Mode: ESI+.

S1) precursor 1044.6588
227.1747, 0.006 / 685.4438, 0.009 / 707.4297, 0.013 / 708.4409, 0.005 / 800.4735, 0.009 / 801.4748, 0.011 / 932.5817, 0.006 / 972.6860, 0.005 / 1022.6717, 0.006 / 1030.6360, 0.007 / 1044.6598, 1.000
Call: [M+Na]+ of C52H91N7O13; probably Surfactin B, CC(C)CCCCCCCCC1CC(=O)NC(CCC(=O)O)C(=O)NC(CC(C)C)C(=O)NC(CC(C)C)C(=O)NC(C(C)C)C(=O)NC(CC(=O)O)C(=O)NC(CC(C)C)C(=O)NC(CC(C)C)C(=O)O1 or a near isomer. Retention time: 7.6 min.
Possible structures for C52H91N7O13 [M+Na]+ (probability): Surfactin B, CC(C)CCCCCCCCC1CC(=O)NC(CCC(=O)O)C(=O)NC(CC(C)C)C(=O)NC(CC(C)C)C(=O)NC(C(C)C)C(=O)NC(CC(=O)O)C(=O)NC(CC(C)C)C(=O)NC(CC(C)C)C(=O)O1, p=0.46; Surfactin, CCCCCCCCCCCC1CC(=O)NC(CCC(=O)O)C(=O)NC(CC(C)C)C(=O)NC(CC(C)C)C(=O)NC(C(C)C)C(=O)NC(CC(=O)O)C(=O)NC(CC(C)C)C(=O)NC(CC(C)C)C(=O)O1, p=0.04; none of these, p=0.50
Peak assignments: 1030.6360 C51H89N7NaO13+ (loss of CH2); 1044.6598 C52H91N7NaO13+ (precursor)

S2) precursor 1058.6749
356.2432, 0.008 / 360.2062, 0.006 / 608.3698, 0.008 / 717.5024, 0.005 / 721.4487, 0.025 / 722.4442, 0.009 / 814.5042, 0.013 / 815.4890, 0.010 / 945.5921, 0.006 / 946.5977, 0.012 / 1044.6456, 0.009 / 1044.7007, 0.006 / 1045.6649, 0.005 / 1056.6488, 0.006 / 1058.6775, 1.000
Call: Likely formula C53H93N7O13 ([M+Na]+, ion C53H93N7NaO13+). This scan alone may not settle the call. Retention time: 7.7 min.
Possible structures for C53H93N7O13 [M+Na]+ (probability): Surfactin C, CC(C)CCCCCCCCCC1CC(O)=NC(CCC(=O)O)C(O)=NC(CC(C)C)C(O)=NC(CC(C)C)C(O)=NC(C(C)C)C(O)=NC(CC(=O)O)C(O)=NC(CC(C)C)C(O)=NC(CC(C)C)C(=O)O1, p=0.30; none of these, p=0.70

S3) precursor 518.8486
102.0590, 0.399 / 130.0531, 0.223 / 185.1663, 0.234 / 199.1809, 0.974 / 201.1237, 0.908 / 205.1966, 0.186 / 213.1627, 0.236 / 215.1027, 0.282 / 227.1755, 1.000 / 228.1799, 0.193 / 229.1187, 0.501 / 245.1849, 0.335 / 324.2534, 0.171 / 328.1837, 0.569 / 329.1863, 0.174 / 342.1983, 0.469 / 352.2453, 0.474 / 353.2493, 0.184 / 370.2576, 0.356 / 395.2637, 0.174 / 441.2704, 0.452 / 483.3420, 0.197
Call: Unknown. Retention time: 7.8 min.

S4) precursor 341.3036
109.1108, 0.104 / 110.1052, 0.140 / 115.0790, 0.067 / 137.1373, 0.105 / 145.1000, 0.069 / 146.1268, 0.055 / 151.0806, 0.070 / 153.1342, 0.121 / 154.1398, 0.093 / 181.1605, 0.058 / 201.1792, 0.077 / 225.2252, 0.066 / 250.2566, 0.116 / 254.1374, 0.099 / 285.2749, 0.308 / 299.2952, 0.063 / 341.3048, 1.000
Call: Best ion formula, uncertain: C21H41O3+. This scan alone may not settle the call. Retention time: 7.9 min.

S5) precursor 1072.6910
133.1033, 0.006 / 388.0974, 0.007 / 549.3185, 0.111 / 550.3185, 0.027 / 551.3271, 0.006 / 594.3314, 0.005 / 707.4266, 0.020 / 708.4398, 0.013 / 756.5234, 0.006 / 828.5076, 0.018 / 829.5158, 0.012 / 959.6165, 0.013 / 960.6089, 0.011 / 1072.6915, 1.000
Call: Best ion formula, uncertain: C54H95N7NaO13+. Retention time: 8.1 min.

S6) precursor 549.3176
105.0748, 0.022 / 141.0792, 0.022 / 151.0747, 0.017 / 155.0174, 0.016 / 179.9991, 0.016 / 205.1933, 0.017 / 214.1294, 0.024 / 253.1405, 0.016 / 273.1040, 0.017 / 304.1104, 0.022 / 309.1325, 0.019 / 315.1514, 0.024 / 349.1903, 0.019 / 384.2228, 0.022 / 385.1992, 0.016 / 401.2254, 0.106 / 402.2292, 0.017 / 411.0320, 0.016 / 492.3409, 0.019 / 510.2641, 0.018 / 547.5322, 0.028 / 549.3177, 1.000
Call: Best ion formula, uncertain: C32H46NaO6+. This ion alone may not settle the call. Retention time: 8.1 min.

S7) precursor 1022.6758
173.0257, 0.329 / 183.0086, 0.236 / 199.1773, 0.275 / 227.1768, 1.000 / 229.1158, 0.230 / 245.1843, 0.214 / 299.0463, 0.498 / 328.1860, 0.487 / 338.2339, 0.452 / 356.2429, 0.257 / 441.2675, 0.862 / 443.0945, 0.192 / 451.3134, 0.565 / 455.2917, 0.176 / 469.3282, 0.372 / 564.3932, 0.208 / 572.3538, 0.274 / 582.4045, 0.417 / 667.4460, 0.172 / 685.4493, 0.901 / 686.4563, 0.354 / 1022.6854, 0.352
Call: [M+H]+ of C52H91N7O13; a weak lead is CC(C)CCCCCCCCCC1CC(=O)NC(CC(=O)O)C(=O)NC(CC(C)C)C(=O)NC(CC(C)C)C(=O)NC(C(C)C)C(=O)NC(C(C)C)C(=O)NC(CCC(=O)O)C(=O)NC(CC(C)C)C(=O)O1 or something close to it. Retention time: 8.2 min.
Possible structures for C52H91N7O13 [M+H]+ (probability): Surfactin B, CC(C)CCCCCCCCC1CC(=O)NC(CCC(=O)O)C(=O)NC(CC(C)C)C(=O)NC(CC(C)C)C(=O)NC(C(C)C)C(=O)NC(CC(=O)O)C(=O)NC(CC(C)C)C(=O)NC(CC(C)C)C(=O)O1, p=0.20; Surfactin, CCCCCCCCCCCC1CC(=O)NC(CCC(=O)O)C(=O)NC(CC(C)C)C(=O)NC(CC(C)C)C(=O)NC(C(C)C)C(=O)NC(CC(=O)O)C(=O)NC(CC(C)C)C(=O)NC(CC(C)C)C(=O)O1, p=0.16; CCC(C)C1NC(=O)C(CC(C)C)NC(=O)C(CC(=O)O)NC(=O)C(C(C)C)NC(=O)C(CC(C)C)NC(=O)C(CC(C)C)NC(=O)C(CCC(=O)O)NC(=O)CC(CCCCCCCCC(C)C)OC1=O, p=0.10; CCC(C)CCCCCCCC1CC(=O)NC(CCC(=O)O)C(=O)NC(CC(C)C)C(=O)NC(CC(C)C)C(=O)NC(C(C)C)C(=O)NC(CC(=O)O)C(=O)NC(CC(C)C)C(=O)NC(CC(C)C)C(=O)O1, p=0.04; CC(C)CCCCCCCCCC1CC(=O)NC(CC(=O)O)C(=O)NC(CC(C)C)C(=O)NC(CC(C)C)C(=O)NC(C(C)C)C(=O)NC(C(C)C)C(=O)NC(CCC(=O)O)C(=O)NC(CC(C)C)C(=O)O1, p=0.04; none of these, p=0.46
Peak assignments: 227.1768 C12H23N2O2+; 229.1158 C5H17N4O6+; 1022.6854 C52H92N7O13+ (precursor)

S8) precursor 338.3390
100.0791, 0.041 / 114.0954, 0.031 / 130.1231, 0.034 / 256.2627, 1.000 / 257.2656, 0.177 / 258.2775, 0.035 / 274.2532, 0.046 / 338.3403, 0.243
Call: [M+H]+ of C22H43NO; a weak lead is N-cyclohexylhexadecanamide, CCCCCCCCCCCCCCCC(=O)NC1CCCCC1 or something close to it. This scan alone may not settle the call. Retention time: 8.3 min.
Possible structures for C22H43NO [M+H]+ (probability): N-cyclohexylhexadecanamide, CCCCCCCCCCCCCCCC(=O)NC1CCCCC1, p=0.67; none of these, p=0.33
Peak assignments: 256.2627 C16H34NO+ (loss of C6H10); 338.3403 C22H44NO+ (precursor)

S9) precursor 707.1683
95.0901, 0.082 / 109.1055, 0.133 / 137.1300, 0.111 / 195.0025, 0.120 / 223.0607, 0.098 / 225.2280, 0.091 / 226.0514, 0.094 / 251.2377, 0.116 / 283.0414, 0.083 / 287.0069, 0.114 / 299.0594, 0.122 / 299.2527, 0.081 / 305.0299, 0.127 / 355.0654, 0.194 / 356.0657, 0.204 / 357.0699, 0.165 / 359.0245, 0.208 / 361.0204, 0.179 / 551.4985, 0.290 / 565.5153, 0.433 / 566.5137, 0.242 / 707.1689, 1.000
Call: Reads as siloxane background ion. This scan alone may not settle the call. Retention time: 8.6 min.

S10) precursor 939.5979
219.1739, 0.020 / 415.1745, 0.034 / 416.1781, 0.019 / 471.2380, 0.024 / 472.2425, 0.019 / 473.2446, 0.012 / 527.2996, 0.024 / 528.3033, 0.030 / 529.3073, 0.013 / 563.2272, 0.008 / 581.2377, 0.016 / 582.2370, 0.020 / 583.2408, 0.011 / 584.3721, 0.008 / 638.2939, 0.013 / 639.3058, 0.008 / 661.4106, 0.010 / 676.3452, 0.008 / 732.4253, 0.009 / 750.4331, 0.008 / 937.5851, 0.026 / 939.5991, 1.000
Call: Best ion formula, uncertain: C56H84NaO10+. Retention time: 8.7 min.
Possible structures for C56H84O10 [M+Na]+ (probability): CC(C)(C)c1cc(CCC(=O)OCC(CO)(COC(=O)CCc2cc(C(C)(C)C)c(O)c(C(C)(C)C)c2)COC(=O)CCc2cc(C(C)(C)C)c(O)c(C(C)(C)C)c2)cc(C(C)(C)C)c1O, p=0.38; none of these, p=0.62

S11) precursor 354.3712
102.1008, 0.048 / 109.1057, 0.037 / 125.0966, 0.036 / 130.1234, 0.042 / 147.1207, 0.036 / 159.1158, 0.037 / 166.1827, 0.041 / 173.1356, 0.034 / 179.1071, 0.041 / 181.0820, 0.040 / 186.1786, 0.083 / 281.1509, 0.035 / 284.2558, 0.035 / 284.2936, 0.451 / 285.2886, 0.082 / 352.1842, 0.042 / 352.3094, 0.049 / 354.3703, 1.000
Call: Formula candidates: C23H48NO+ (27% of fragment height). Retention time: 8.7 min.

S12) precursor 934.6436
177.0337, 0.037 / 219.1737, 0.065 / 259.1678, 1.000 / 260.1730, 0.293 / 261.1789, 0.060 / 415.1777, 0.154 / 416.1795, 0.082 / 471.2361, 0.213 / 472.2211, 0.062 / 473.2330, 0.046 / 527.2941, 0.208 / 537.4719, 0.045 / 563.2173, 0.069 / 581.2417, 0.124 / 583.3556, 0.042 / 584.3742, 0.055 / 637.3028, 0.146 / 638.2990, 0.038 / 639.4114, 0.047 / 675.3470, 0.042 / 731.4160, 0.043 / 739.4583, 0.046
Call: Likely CC(C)(C)c1cc(CCC(=O)OCC(CO)(COC(=O)CCc2cc(C(C)(C)C)c(O)c(C(C)(C)C)c2)COC(=O)CCc2cc(C(C)(C)C)c(O)c(C(C)(C)C)c2)cc(C(C)(C)C)c1O (C56H84O10, [M+NH4]+). This scan alone may not settle the call. Retention time: 8.7 min.
Possible structures for C56H84O10 [M+NH4]+ (probability): CC(C)(C)c1cc(CCC(=O)OCC(CO)(COC(=O)CCc2cc(C(C)(C)C)c(O)c(C(C)(C)C)c2)COC(=O)CCc2cc(C(C)(C)C)c(O)c(C(C)(C)C)c2)cc(C(C)(C)C)c1O, p=0.70; none of these, p=0.30
Peak assignments: 219.1737 C15H23O+; 259.1678 C17H23O2+; 415.1777 C23H27O7+; 472.2211 C22H34NO10+; 473.2330 C30H33O5+; 537.4719 C37H61O2+; 581.2417 C32H37O10+; 584.3742 C38H50NO4+; 637.3028 C36H45O10+; 639.4114 C35H59O10+

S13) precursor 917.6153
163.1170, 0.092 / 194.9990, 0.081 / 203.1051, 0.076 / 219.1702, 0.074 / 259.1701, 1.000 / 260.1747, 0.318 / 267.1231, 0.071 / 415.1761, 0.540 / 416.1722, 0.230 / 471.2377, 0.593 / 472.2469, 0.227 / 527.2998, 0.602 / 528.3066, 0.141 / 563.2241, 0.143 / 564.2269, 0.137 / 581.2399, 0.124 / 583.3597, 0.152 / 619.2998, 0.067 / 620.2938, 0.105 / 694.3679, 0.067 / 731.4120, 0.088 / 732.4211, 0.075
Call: Likely CC(C)(C)c1cc(CCC(=O)OCC(CO)(COC(=O)CCc2cc(C(C)(C)C)c(O)c(C(C)(C)C)c2)COC(=O)CCc2cc(C(C)(C)C)c(O)c(C(C)(C)C)c2)cc(C(C)(C)C)c1O (C56H84O10, [M+H]+). Retention time: 8.8 min.
Possible structures for C56H84O10 [M+H]+ (probability): CC(C)(C)c1cc(CCC(=O)OCC(CO)(COC(=O)CCc2cc(C(C)(C)C)c(O)c(C(C)(C)C)c2)COC(=O)CCc2cc(C(C)(C)C)c(O)c(C(C)(C)C)c2)cc(C(C)(C)C)c1O, p=0.71; none of these, p=0.29
Peak assignments: 259.1701 C17H23O2+; 267.1231 C14H19O5+; 415.1761 C23H27O7+; 471.2377 C27H35O7+; 527.2998 C31H43O7+; 563.2241 C32H35O9+; 581.2399 C32H37O10+; 583.3597 C35H51O7+; 731.4120 C44H59O9+

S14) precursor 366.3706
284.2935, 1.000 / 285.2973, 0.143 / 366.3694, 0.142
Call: [M+H]+ of C24H47NO; probably N-cyclohexyloctadecanamide, CCCCCCCCCCCCCCCCCC(=O)NC1CCCCC1 or a near isomer. This scan alone may not settle the call. Retention time: 8.8 min.
Possible structures for C24H47NO [M+H]+ (probability): N-cyclohexyloctadecanamide, CCCCCCCCCCCCCCCCCC(=O)NC1CCCCC1, p=0.73; none of these, p=0.27
Peak assignments: 284.2935 C18H38NO+ (loss of C6H10)

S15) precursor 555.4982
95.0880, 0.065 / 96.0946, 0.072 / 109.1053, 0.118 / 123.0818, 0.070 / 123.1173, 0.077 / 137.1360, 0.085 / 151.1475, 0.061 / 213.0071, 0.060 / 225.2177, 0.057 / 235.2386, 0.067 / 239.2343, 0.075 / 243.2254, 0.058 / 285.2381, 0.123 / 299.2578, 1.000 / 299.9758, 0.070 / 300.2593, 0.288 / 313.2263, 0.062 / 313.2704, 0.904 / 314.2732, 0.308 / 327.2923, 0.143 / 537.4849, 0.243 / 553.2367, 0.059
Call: Small ions: 123.1173 C9H15+, 123.0818 C8H11O+. Retention time: 9.1 min.

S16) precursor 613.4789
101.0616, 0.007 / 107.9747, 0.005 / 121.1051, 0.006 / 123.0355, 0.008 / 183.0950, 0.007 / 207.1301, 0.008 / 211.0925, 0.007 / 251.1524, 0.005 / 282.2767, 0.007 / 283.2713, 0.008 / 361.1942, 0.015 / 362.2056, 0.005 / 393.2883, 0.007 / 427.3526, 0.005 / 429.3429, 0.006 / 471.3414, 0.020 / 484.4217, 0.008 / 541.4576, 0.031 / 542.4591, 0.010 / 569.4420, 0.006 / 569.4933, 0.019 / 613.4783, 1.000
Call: Best ion formula, uncertain: C37H66NaO5+. This ion alone may not settle the call. Retention time: 9.6 min.

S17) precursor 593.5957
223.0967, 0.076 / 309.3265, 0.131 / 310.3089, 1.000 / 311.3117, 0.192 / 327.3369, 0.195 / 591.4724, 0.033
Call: [M+H]+ of C38H76N2O2; probably CCCCCCCCCCCCCCCCCC(=O)NCCNC(=O)CCCCCCCCCCCCCCCCC or a near isomer. Retention time: 9.6 min.
Possible structures for C38H76N2O2 [M+H]+ (probability): CCCCCCCCCCCCCCCCCC(=O)NCCNC(=O)CCCCCCCCCCCCCCCCC, p=0.75; none of these, p=0.25
Peak assignments: 309.3265 C20H41N2+; 310.3089 C20H40NO+; 327.3369 C20H43N2O+

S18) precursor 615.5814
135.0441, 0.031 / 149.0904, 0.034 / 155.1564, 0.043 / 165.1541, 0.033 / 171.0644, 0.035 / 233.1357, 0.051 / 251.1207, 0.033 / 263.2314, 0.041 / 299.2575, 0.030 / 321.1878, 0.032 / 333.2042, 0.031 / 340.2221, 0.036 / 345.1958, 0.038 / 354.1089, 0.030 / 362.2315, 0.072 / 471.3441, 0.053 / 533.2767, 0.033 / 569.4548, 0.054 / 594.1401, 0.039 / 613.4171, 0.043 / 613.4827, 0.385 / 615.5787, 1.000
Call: Ion formula C38H76N2NaO2+; adduct and structure open. This ion alone may not settle the call. Retention time: 9.6 min.

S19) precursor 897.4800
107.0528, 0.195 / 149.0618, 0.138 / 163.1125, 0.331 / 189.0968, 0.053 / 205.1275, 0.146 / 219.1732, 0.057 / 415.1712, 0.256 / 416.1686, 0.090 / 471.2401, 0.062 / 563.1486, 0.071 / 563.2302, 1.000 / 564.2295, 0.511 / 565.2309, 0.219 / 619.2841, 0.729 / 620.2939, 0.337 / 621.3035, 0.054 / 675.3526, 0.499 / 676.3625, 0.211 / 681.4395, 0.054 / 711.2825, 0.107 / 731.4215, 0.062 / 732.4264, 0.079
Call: Best ion formula, uncertain: C53H69O12+. Retention time: 9.7 min.
Possible structures for C53H68O12 [M+H]+ (probability): CC(C)(C)c1cc(CCC(=O)OCC(COC(=O)CCc2ccc(O)cc2)(COC(=O)CCc2ccc(O)cc2)COC(=O)CCc2cc(C(C)(C)C)c(O)c(C(C)(C)C)c2)ccc1O (in silico), p=0.14; none of these, p=0.86
Peak assignments: 163.1125 C11H15O+; 219.1732 C15H23O+; 415.1712 C30H23O2+; 471.2401 C27H35O7+; 563.2302 C32H35O9+; 621.3035 C36H45O9+; 675.3526 C40H51O9+; 681.4395 C41H61O8+; 711.2825 C41H43O11+; 731.4215 C44H59O9+

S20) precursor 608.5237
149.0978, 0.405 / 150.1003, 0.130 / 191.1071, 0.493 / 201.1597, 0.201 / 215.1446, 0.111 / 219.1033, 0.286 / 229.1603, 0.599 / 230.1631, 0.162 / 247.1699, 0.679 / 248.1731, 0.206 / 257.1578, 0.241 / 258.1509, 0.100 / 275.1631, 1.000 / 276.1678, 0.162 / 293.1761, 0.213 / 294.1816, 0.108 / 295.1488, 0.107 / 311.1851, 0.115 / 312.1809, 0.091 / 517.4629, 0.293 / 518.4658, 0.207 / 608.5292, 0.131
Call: Likely formula C37H66O5 ([M+NH4]+, ion C37H70NO5+). Retention time: 9.8 min.
Peak assignments: 149.0978 C10H13O+; 191.1071 C12H15O2+; 215.1446 C15H19O+; 219.1033 C13H15O3+; 229.1603 C16H21O+; 247.1699 C16H23O2+; 258.1509 C16H20NO2+; 275.1631 C17H23O3+; 293.1761 C17H25O4+; 311.1851 C17H27O5+; 312.1809 C16H26NO5+; 517.4629 C34H61O3+ (loss of C3H9NO2); 608.5292 C37H70NO5+ (precursor)

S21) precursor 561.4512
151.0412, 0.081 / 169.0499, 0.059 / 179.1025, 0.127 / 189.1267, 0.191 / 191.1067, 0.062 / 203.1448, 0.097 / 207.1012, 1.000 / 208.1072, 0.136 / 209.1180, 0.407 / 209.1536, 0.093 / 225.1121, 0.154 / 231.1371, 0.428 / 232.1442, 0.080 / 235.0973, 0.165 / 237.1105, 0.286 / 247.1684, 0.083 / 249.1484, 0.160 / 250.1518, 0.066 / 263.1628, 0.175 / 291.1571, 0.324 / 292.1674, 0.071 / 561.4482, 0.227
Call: Likely formula C35H60O5 ([M+H]+, ion C35H61O5+). Retention time: 9.9 min.
Peak assignments: 169.0499 C8H9O4+; 189.1267 C13H17O+; 191.1067 C12H15O2+; 203.1448 C14H19O+; 207.1012 C12H15O3+; 209.1180 C12H17O3+; 209.1536 C13H21O2+; 225.1121 C12H17O4+; 231.1371 C15H19O2+; 235.0973 C13H15O4+; 247.1684 C16H23O2+; 249.1484 C15H21O3+; 263.1628 C16H23O3+; 561.4482 C35H61O5+ (precursor)

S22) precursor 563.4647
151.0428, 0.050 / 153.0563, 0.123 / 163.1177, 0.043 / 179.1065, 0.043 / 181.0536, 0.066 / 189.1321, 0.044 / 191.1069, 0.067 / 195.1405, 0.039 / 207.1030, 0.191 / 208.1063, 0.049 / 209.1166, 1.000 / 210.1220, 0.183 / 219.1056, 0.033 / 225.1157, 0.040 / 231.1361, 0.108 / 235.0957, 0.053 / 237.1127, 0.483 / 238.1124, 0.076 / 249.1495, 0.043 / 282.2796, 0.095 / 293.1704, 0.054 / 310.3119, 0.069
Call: Likely formula C35H62O5 ([M+H]+, ion C35H63O5+). This scan alone may not settle the call. Retention time: 10.0 min.
Peak assignments: 153.0563 C8H9O3+; 179.1065 C11H15O2+; 191.1069 C12H15O2+; 207.1030 C12H15O3+; 209.1166 C12H17O3+; 235.0957 C13H15O4+; 237.1127 C13H17O4+; 249.1495 C15H21O3+

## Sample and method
Species: Bacillus subtilis
Instrument: maXis
Sample: strain: EA-CB0015; genotype: morphotype T
Title: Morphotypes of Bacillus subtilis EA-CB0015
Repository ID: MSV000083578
